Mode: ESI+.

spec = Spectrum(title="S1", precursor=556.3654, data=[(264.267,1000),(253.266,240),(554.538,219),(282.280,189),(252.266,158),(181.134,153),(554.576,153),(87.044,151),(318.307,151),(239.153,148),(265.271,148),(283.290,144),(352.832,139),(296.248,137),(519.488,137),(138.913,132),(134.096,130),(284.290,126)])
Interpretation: By mass alone: 134.096 C9H12N+, 87.044 C4H7O2+. It comes off at 12.0 min.

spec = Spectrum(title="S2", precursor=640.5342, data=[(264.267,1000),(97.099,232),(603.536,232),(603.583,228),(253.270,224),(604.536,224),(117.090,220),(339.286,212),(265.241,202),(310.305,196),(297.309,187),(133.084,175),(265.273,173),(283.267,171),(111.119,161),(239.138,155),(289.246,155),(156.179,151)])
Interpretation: Tentative composition C34H74NO9+. The call may need more than this one scan. Much of the strong signal is not assigned to this ion. It comes off at 10.0 min.

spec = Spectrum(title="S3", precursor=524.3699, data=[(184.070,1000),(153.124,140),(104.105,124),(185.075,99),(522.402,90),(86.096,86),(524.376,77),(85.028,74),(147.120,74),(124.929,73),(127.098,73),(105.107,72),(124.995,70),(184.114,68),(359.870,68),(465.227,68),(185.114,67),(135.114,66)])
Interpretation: Ion formula C26H55NO7P+; adduct and structure open. It comes off at 7.5 min.

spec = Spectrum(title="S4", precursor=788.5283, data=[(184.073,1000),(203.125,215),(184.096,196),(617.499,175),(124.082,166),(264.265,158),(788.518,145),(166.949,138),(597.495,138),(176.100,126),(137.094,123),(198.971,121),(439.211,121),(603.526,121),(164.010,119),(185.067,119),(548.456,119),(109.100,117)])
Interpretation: Not annotated. It comes off at 10.9 min.

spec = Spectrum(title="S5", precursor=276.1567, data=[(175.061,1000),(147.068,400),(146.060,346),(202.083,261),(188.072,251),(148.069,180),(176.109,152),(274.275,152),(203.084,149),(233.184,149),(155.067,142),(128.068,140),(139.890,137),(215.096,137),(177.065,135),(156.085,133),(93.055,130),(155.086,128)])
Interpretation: Ion formula C16H22NO3+; adduct and structure open. A better scan would help confirm this. Much of the strong signal is not assigned to this ion. It comes off at 9.6 min.

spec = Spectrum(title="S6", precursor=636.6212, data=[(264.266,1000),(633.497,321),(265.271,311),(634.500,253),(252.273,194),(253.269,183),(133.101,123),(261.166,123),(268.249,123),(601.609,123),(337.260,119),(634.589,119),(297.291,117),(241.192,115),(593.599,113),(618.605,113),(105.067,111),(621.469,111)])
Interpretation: By mass alone: 133.101 C10H13+. It comes off at 11.6 min.

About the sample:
Source given for the study: Homo sapiens
Acquired on: maXis
Preparation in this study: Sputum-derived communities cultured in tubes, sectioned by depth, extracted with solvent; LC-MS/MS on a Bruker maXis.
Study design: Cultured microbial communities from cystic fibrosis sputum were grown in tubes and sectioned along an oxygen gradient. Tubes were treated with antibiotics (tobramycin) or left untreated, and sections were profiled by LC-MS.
Treatment: untreated
Material: sputum culture section
Study: 3D WinCF Tubes
